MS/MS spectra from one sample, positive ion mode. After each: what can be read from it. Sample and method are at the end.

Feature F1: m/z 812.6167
125.002/5% 146.987/4% 184.074/100%[C5H15NO4P+] 252.271/2% 692.504/2% 808.574/4% 809.578/3% 809.634/3% 810.601/17% 812.611/15%[precursor]
Interpretation: Ion C46H87NO8P+, likely [M+H]+ of C46H86NO8P; structure open. Likely class: Glycerophospholipids. Observed at 14.2 min.

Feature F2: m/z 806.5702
86.095/5% 125.000/6%[C2H6O4P+] 146.983/12% 184.074/100%[C5H15NO4P+] 185.077/5% 621.495/7%[C41H65O4+] 802.542/9% 803.546/6% 804.556/37% 806.572/25%[precursor]
Interpretation: Ion C46H81NO8P+, likely [M+H]+ of C46H80NO8P; structure open. Likely class: Glycerophospholipids. Observed at 14.2 min.

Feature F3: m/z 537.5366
281.296/14%[C18H37N2+] 282.281/100%[C18H36NO+] 283.284/16% 299.308/15%[C18H39N2O+] 300.310/5% 537.539/37%[precursor]
Interpretation: [M+H]+ of C34H68N2O2; a weak lead is N-[2-(hexadecanoylamino)ethyl]hexadecanamide, CCCCCCCCCCCCCCCC(=O)NCCNC(=O)CCCCCCCCCCCCCCC or something close to it. Likely class: Fatty Acyls. Observed at 14.2 min.
Chance of each structure for C34H68N2O2 [M+H]+: N-[2-(hexadecanoylamino)ethyl]hexadecanamide, CCCCCCCCCCCCCCCC(=O)NCCNC(=O)CCCCCCCCCCCCCCC (0.68); not listed (0.32)

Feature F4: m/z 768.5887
80.948/4% 125.000/8%[C2H6O4P+] 146.983/6% 158.954/3% 166.064/4%[C5H13NO3P+] 184.075/100%[C5H15NO4P+] 308.146/4% 765.551/8% 766.560/6% 768.587/32%[precursor]
Interpretation: Ion C44H83NO7P+, likely [M+H]+ of C44H82NO7P; structure open. Likely class: Glycerophospholipids. Observed at 14.2 min.

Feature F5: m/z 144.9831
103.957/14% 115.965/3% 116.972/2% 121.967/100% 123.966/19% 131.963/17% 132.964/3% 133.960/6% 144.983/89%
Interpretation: Reads as inorganic or metal-containing ion. Observed at 14.2 min.

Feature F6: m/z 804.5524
80.952/10% 124.998/9% 146.981/37% 184.074/100%[C5H15NO4P+] 185.079/14% 621.491/21% 745.468/14% 801.678/8% 802.532/15% 804.549/40%[precursor]
Interpretation: Likely the lipid PC 38:7 (C46H78NO8P, [M+H]+). Observed at 14.2 min.

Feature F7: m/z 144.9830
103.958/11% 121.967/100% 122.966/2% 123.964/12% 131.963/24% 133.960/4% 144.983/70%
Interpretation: Reads as inorganic or metal-containing ion. Observed at 14.3 min.

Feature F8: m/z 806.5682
86.097/19%[C5H12N+] 125.000/9%[C2H6O4P+] 146.983/31%[C4H4O4P+] 184.074/100%[C5H15NO4P+] 599.516/6% 621.483/5%[C34H70O7P+] 803.557/6% 803.604/5% 804.555/28% 806.571/23%[precursor]
Interpretation: Ion C46H81NO8P+, likely [M+H]+ of C46H80NO8P; structure open. Likely class: Glycerophospholipids. Observed at 14.3 min.

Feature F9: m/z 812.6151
86.098/5%[C5H12N+] 124.999/4% 146.984/5%[C4H4O4P+] 184.074/100%[C5H15NO4P+] 185.079/6% 317.874/3% 808.611/4% 809.683/4% 810.598/14% 812.614/11%[precursor]
Interpretation: Likely the lipid PC 38:3 (C46H86NO8P, [M+H]+). A better scan would help confirm this. Observed at 14.3 min.

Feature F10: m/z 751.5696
80.949/7% 125.001/6% 146.981/7% 184.074/100% 361.277/11% 362.280/10% 568.505/22% 569.512/9% 692.504/7%[C38H72NNaO6P+ (C3H9N lost)] 751.571/35%[precursor]
Interpretation: Best ion formula, uncertain: C41H81N2NaO6P+. Observed at 14.3 min.

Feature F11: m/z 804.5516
86.098/12% 146.983/33% 184.074/100%[C5H15NO4P+] 185.077/8% 186.079/5% 621.497/9% 745.485/6%[C43H70O8P+ (C3H9N lost)] 801.579/6% 802.560/9% 804.553/53%[precursor]
Interpretation: Likely the lipid PC 38:7 (C46H78NO8P, [M+H]+). A better scan would help confirm this. Observed at 14.3 min.

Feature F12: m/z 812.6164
86.098/8%[C5H12N+] 124.999/5% 146.983/6% 184.047/4% 184.075/100%[C5H15NO4P+] 185.077/5% 808.573/4% 809.653/4% 810.604/11% 812.616/12%[precursor]
Interpretation: Likely the lipid PC 38:3 (C46H86NO8P, [M+H]+). Observed at 14.3 min.

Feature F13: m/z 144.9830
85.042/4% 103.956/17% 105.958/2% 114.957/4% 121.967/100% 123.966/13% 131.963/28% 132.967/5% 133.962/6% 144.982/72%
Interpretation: Reads as inorganic or metal-containing ion. Observed at 14.3 min.

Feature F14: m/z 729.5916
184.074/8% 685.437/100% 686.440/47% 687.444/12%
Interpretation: The ion is C41H82N2O6P+. A better scan would help confirm this. Much of the strong signal is not assigned to this ion. Observed at 14.4 min.

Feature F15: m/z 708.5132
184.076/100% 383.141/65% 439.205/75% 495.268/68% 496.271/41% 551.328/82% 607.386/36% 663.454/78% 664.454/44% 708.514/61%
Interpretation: Mass differences fit C2H7N to 663.454. Candidate ion formulas, none certain: C37H76NO7P2+, score 0.08. Observed at 14.4 min.

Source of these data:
Sample origin: Homo sapiens
Acquired on: maXis 4G
Preparation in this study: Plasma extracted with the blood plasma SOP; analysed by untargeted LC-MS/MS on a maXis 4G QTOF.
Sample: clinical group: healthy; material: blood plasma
Study: Nobel twin study blood plasma
